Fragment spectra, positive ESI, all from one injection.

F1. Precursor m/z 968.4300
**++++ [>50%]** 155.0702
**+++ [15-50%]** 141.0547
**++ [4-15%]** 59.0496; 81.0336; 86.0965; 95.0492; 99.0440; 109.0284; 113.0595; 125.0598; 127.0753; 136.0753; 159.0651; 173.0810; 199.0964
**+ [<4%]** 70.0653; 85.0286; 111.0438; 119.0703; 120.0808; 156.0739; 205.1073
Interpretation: By mass alone: 141.0547 C7H9O3+, 125.0598 C7H9O2+, 86.0965 C5H12N+, 81.0336 C5H5O+, 59.0496 C3H7O+. No formula scored well. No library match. Retention time: 5.0 min.

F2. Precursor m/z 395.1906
**++++ [>50%]** 155.0702 [C8H11O3+]
**+++ [15-50%]** 95.0491 [C6H7O+]; 99.0440 [C5H7O2+]
**++ [4-15%]** 71.0495 [C4H7O+]; 75.0443 [C3H7O2+]; 81.0336 [C5H5O+]; 85.0285 [C4H5O2+]; 125.0597 [C7H9O2+]; 127.0752 [C7H11O2+]; 141.0545 [C7H9O3+]; 156.0737; 173.0806 [C8H13O4+]
**+ [<4%]** 87.0441; 97.0282; 97.0647; 109.0284; 111.0441; 113.0596; 123.0439; 127.0389; 205.1061
Interpretation: Likely formula C17H30O10 ([M+H]+, ion C17H31O10+). Retention time: 5.0 min.
Chance of each structure for C17H30O10 [M+H]+: COCC1OC(OC2C3COC(O3)C(OC)C2OC)C(OC)C(OC)C1O (in silico) (10%); COCC1OC(OC2C3COC(O3)C(O)C2OC)C(OC)C(OC)C1OC (in silico) (3%); COCC1OC(OC2C=C(OC)C(O)OC2CO)C(OC)C(OC)C1OC (3%); COCC1OC(OC2C3COC(O3)C(OC)C2OC)C(O)C(OC)C1OC (in silico) (3%); something else (81%)

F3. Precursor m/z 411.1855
**++++ [>50%]** 59.0495 [C3H7O+]; 99.0439 [C5H7O2+]; 155.0700 [C8H11O3+]
**+++ [15-50%]** 75.0443 [C3H7O2+]; 81.0336 [C5H5O+]; 85.0284 [C4H5O2+]; 87.0440 [C4H7O2+]; 95.0491 [C6H7O+]; 97.0283 [C5H5O2+]; 109.0284 [C6H5O2+]; 113.0597 [C6H9O2+]; 119.0702 [C5H11O3+]; 127.0388 [C6H7O3+]; 129.0547 [C6H9O3+]; 141.0548 [C7H9O3+]
**++ [4-15%]** 89.0600 [C4H9O2+]; 111.0442 [C6H7O2+]; 125.0596 [C7H9O2+]; 127.0754 [C7H11O2+]; 156.0740; 173.0803 [C8H13O4+]; 185.0809 [C9H13O4+]
Interpretation: Tentative composition C17H31O11+. Retention time: 5.0 min.

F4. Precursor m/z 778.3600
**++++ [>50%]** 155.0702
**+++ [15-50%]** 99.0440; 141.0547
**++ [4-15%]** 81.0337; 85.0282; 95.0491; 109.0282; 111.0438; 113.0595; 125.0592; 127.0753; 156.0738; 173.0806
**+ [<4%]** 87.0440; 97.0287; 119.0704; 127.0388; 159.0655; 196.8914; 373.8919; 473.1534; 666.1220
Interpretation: By mass alone: 141.0547 C7H9O3+, 85.0282 C4H5O2+, 81.0337 C5H5O+. No formula scored well. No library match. Retention time: 5.0 min.

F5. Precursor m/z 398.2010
**++++ [>50%]** 155.0702 [C8H11O3+]
**+++ [15-50%]** 81.0336 [C5H5O+]; 95.0490 [C6H7O+]; 99.0441 [C5H7O2+]; 109.0284 [C6H5O2+]; 111.0439 [C6H7O2+]; 141.0547 [C7H9O3+]; 173.0807 [C8H13O4+]
**++ [4-15%]** 59.0496 [C3H7O+]; 75.0444 [C3H7O2+]; 85.0283 [C4H5O2+]; 87.0440 [C4H7O2+]; 97.0285 [C5H5O2+]; 113.0596 [C6H9O2+]; 125.0596 [C7H9O2+]; 127.0388 [C6H7O3+]; 127.0756 [C7H11O2+]; 156.0737; 159.0651 [C7H11O4+]
**+ [<4%]** 89.0594; 102.8975; 287.2740
Interpretation: Likely formula C16H28O10 ([M+NH4]+, ion C16H32NO10+). Retention time: 5.0 min.

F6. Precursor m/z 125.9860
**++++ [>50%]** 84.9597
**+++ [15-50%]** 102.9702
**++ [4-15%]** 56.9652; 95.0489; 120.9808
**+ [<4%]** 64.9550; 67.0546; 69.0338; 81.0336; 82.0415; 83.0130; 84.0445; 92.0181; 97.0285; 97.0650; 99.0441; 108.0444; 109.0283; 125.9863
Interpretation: Reads as calcium adduct ion (CaC3H4NO2+). Retention time: 5.0 min.

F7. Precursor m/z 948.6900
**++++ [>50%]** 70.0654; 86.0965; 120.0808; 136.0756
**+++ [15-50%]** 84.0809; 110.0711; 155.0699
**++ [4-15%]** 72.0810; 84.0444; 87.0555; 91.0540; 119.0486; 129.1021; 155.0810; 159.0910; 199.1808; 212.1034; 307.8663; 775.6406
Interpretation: By mass alone: 159.0910 C10H11N2+, 120.0808 C8H10N+, 110.0711 C5H8N3+, 91.0540 C7H7+, 87.0555 C3H7N2O+, 86.0965 C5H12N+, 84.0809 C5H10N+, 84.0444 C4H6NO+, 72.0810 C4H10N+, 70.0654 C4H8N+. Commonly read as 120.0808 (phenylalanine immonium), 110.0711 (histidine immonium), 86.0965 (leucine or isoleucine immonium), though other structures fit. No formula scored well. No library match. Retention time: 5.1 min.

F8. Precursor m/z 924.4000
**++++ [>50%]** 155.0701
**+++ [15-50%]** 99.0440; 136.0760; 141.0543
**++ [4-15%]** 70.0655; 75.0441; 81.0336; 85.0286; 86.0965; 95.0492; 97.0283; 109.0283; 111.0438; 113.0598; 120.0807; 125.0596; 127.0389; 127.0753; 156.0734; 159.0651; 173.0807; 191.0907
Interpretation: By mass alone: 136.0760 C8H10NO+, 120.0807 C8H10N+, 113.0598 C6H9O2+, 95.0492 C6H7O+, 86.0965 C5H12N+, 85.0286 C4H5O2+, 81.0336 C5H5O+, 75.0441 C3H7O2+, 70.0655 C4H8N+. Commonly read as 136.0760 (tyrosine immonium), though other structures fit. No formula scored well. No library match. Retention time: 5.1 min.

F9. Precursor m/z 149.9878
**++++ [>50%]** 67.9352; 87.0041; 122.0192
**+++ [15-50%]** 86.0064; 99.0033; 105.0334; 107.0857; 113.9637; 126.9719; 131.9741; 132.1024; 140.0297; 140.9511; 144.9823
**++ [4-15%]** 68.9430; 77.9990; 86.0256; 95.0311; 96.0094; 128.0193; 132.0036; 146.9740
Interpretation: No formula scored well. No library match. Retention time: 5.1 min.

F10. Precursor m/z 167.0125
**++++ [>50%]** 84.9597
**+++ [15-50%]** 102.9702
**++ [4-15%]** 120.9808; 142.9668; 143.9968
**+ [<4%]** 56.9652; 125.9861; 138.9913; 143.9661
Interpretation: Reads as inorganic or metal-containing ion. Retention time: 5.1 min.

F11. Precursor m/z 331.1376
**++++ [>50%]** 81.0337 [C5H5O+]; 95.0491 [C6H7O+]; 109.0284 [C6H5O2+]; 113.0596 [C6H9O2+]; 141.0545 [C7H9O3+]; 155.0701 [C8H11O3+]
**+++ [15-50%]** 71.0494 [C4H7O+]; 97.0648 [C6H9O+]; 99.0443 [C5H7O2+]; 111.0442 [C6H7O2+]; 125.0595 [C7H9O2+]; 127.0753 [C7H11O2+]; 295.2268
**++ [4-15%]** 85.0286 [C4H5O2+]; 85.0648 [C5H9O+]; 95.0854 [C7H11+]; 97.0282 [C5H5O2+]; 121.1014 [C9H13+]; 139.0386 [C7H7O3+]; 149.0598 [C9H9O2+]; 277.2147; 331.1383 [precursor]
Interpretation: Tentative composition C15H23O8+. Retention time: 5.1 min.

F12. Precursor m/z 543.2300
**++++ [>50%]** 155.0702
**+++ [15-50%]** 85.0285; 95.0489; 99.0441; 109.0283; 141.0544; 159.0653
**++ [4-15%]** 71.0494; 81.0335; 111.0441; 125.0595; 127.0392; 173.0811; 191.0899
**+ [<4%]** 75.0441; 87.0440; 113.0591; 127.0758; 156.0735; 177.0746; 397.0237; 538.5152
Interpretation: By mass alone: 127.0392 C6H7O3+, 85.0285 C4H5O2+. No formula scored well. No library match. Retention time: 5.1 min.

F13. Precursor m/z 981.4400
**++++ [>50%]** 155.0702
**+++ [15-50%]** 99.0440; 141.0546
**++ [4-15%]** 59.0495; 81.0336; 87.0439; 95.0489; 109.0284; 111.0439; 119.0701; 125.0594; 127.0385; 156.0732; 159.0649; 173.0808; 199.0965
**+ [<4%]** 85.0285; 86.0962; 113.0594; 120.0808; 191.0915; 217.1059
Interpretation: By mass alone: 81.0336 C5H5O+, 59.0495 C3H7O+. No formula scored well. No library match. Retention time: 5.1 min.

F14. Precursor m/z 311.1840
**++++ [>50%]** 209.1171 [C12H17O3+]; 237.1120 [C13H17O4+ loss of C4H10O]
**++ [4-15%]** 57.0703 [C4H9+]; 111.0440 [C6H7O2+]; 153.0546 [C8H9O3+]; 181.0494 [C9H9O4+]; 191.1061 [C12H15O2+]; 210.1204; 238.1154; 255.1219 [C13H19O5+ loss of C4H8]; 293.1742 [C17H25O4+ loss of H2O]; 311.1834 [precursor]
**+ [<4%]** 181.1218; 275.2002
Interpretation: Likely formula C17H26O5 ([M+H]+, ion C17H27O5+). Retention time: 5.1 min.

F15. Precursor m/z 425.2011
**++++ [>50%]** 155.0703 [C8H11O3+]
**+++ [15-50%]** 59.0496 [C3H7O+]; 87.0441 [C4H7O2+]; 95.0490 [C6H7O+]; 99.0440 [C5H7O2+]; 109.0284 [C6H5O2+]; 119.0701 [C5H11O3+]; 141.0546 [C7H9O3+]
**++ [4-15%]** 81.0336 [C5H5O+]; 85.0285 [C4H5O2+]; 113.0596 [C6H9O2+]; 125.0596 [C7H9O2+]; 127.0393 [C6H7O3+]; 127.0753 [C7H11O2+]; 129.0549 [C6H9O3+]; 159.0651 [C7H11O4+]; 173.0808 [C8H13O4+]; 185.0811 [C9H13O4+]; 199.0962 [C10H15O4+]
**+ [<4%]** 75.0443; 97.0283; 143.0701
Interpretation: Tentative composition C18H33O11+. Retention time: 5.1 min.

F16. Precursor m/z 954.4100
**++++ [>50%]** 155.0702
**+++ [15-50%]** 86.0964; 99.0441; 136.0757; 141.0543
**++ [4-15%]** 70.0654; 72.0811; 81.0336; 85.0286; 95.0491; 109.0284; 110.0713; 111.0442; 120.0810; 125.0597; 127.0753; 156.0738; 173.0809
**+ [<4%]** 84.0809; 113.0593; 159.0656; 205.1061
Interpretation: By mass alone: 120.0810 C8H10N+, 111.0442 C6H7O2+, 99.0441 C5H7O2+, 86.0964 C5H12N+, 85.0286 C4H5O2+, 81.0336 C5H5O+, 70.0654 C4H8N+. Commonly read as 86.0964 (leucine or isoleucine immonium), though other structures fit. No formula scored well. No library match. Retention time: 5.1 min.

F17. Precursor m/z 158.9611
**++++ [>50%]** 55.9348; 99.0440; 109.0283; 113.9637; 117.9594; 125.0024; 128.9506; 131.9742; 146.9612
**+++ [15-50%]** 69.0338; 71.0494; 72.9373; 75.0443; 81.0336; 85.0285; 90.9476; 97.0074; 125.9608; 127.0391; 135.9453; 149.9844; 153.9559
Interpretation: Reads as inorganic or metal-containing ion. Retention time: 5.1 min.

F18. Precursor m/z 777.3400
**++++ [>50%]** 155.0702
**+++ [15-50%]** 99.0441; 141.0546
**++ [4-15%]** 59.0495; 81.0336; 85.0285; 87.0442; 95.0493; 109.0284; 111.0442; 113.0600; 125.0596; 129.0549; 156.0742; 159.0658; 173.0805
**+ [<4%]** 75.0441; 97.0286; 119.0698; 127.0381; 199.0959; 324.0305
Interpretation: By mass alone: 113.0600 C6H9O2+, 95.0493 C6H7O+, 85.0285 C4H5O2+, 81.0336 C5H5O+, 59.0495 C3H7O+. No formula scored well. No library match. Retention time: 5.1 min.

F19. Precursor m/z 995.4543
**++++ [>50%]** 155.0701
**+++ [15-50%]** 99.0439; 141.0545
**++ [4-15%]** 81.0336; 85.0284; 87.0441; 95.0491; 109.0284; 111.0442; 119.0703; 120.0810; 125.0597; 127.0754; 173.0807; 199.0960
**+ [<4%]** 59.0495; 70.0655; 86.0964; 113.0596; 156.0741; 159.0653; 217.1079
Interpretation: By mass alone: 127.0754 C7H11O2+, 120.0810 C8H10N+, 119.0703 C5H11O3+, 111.0442 C6H7O2+, 85.0284 C4H5O2+, 81.0336 C5H5O+. No formula scored well. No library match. Retention time: 5.2 min.

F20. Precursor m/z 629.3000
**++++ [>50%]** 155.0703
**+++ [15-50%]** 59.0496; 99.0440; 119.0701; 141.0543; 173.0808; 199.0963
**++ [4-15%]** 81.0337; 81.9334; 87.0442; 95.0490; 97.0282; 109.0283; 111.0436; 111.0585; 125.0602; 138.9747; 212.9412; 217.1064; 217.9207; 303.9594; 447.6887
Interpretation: By mass alone: 155.0703 C8H11O3+, 125.0602 C7H9O2+, 119.0701 C5H11O3+, 87.0442 C4H7O2+, 81.0337 C5H5O+, 59.0496 C3H7O+. No formula scored well. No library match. Retention time: 5.2 min.

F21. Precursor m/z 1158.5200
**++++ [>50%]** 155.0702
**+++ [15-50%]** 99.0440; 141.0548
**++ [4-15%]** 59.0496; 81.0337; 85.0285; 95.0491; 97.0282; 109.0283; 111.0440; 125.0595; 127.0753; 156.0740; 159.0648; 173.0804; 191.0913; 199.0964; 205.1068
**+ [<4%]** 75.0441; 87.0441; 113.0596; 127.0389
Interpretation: By mass alone: 141.0548 C7H9O3+, 81.0337 C5H5O+, 59.0496 C3H7O+. No formula scored well. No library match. Retention time: 5.2 min.

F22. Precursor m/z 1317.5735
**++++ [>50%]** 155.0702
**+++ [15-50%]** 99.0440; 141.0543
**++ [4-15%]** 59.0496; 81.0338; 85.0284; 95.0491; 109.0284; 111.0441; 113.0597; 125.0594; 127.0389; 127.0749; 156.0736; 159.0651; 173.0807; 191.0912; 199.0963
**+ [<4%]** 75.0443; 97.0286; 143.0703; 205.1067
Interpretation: By mass alone: 85.0284 C4H5O2+, 81.0338 C5H5O+. No formula scored well. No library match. Retention time: 5.2 min.

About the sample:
Organism: Homo sapiens
Acquired on: Q Exactive
Preparation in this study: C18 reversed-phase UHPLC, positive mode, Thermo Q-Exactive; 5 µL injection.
Time: 19:00
Method: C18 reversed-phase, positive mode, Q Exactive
Study: SEED - - part 1 Jan 2018
